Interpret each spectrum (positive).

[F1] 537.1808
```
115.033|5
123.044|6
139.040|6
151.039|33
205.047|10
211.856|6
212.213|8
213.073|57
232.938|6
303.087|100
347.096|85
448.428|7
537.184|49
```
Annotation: Small ions: 139.040 C7H7O3+, 123.044 C7H7O2+. Elutes at 109 s.

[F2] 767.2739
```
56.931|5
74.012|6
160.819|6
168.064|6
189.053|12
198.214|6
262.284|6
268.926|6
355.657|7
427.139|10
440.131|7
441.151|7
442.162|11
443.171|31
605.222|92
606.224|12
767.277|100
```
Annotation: Tentatively COc1cc(CC2COC(c3cc(OC)c(OC4OC(CO)C(O)C(O)C4O)c(OC)c3)C2CO)cc(OC)c1OC1OC(CO)C(O)C(O)C1O or a related isomer (C34H48O18, [M+Na]+). Likely class: Lignan glycosides. Elutes at 129 s.
Chance of each structure for C34H48O18 [M+Na]+: COc1cc(CC2COC(O)C2Cc2cc(OC)c(OC3OC(CO)C(O)C(O)C3O)c(OC)c2)cc(OC)c1OC1OC(CO)C(O)C(O)C1O, p=0.19; COc1cc(CC2COC(c3cc(OC)c(OC4OC(CO)C(O)C(O)C4O)c(OC)c3)C2CO)cc(OC)c1OC1OC(CO)C(O)C(O)C1O, p=0.09; lyoniresinol 4,4'-bis-O-glucopyranoside, COc1cc(C2c3c(cc(OC)c(OC4OC(CO)C(O)C(O)C4O)c3OC)CC(CO)C2CO)cc(OC)c1OC1OC(CO)C(O)C(O)C1O, p=0.06; COc1cc(C=CCO)cc(OC)c1OC(COC1OC(CO)C(O)C(O)C1O)Cc1cc(OC)c(OC2OC(CO)C(O)C(O)C2O)c(OC)c1, p=0.05; not listed, p=0.61
Peak formulas, by exact mass: 767.277 C34H48NaO18+ (precursor); 605.222 C28H38NaO13+; 443.171 C24H27O8+; 427.139 C23H23O8+; 268.926 CHO16+; 189.053 C9H10NaO3+

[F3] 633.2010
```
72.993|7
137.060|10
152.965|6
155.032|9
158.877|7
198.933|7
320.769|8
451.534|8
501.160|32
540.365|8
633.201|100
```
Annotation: Tentative composition C25H38NaO17+. Elutes at 116 s.
Peak formulas, by exact mass: 633.201 C25H38NaO17+ (precursor); 501.160 C20H30NaO13+; 155.032 C5H8NaO4+; 137.060 C8H9O2+

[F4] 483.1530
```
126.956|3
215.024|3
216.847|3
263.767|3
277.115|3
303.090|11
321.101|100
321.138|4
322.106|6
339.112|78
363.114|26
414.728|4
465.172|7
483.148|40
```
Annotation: Formula candidates: C26H24N2NaO6+ (score 0.08, explains 74%). Losses from the precursor: C6H10O5 to 321.101, C6H12O6 to 303.090. Elutes at 92 s.

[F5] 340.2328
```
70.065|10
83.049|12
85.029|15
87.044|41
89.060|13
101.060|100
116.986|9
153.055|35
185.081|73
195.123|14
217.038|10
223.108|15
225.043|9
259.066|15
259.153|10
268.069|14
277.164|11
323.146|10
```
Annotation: Tentative composition C15H34NO7+. Elutes at 122 s.
Peak formulas, by exact mass: 277.164 C13H25O6+ (loss of C2H9NO); 195.123 C8H19O5+; 185.081 C9H13O4+; 153.055 C8H9O3+; 101.060 C5H9O2+; 89.060 C4H9O2+; 87.044 C4H7O2+; 85.029 C4H5O2+; 83.049 C5H7O+; 70.065 C4H8N+

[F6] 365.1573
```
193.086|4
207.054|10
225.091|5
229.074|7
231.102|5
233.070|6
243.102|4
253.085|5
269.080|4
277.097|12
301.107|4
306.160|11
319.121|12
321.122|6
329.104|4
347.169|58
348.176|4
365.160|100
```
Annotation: Composition C14H30KO8+; not identified further. This ion alone may not settle the call. Elutes at 135 s.

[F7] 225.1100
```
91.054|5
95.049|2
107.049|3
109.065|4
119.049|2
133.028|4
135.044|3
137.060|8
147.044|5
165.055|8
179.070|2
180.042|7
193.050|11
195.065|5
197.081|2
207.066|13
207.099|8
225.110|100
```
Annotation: Tentative composition C10H18NaO4+. This spectrum alone may not be enough to confirm it. Elutes at 69 s.

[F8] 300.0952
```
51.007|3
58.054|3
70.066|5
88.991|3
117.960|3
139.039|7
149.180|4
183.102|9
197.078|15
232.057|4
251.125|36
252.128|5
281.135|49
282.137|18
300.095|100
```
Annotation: Small ions: 139.039 C7H7O3+, 70.066 C4H8N+. Elutes at 90 s.

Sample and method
Sample origin: Homo sapiens
Instrument: Q Exactive
Method: C18 RP-UHPLC Q Exactive positive
Material: feces
Extract: 90% methanol
Swab type: S2
Dataset: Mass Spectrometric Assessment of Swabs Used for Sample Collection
Keywords: Swab, metabolomics, GNPS, feces
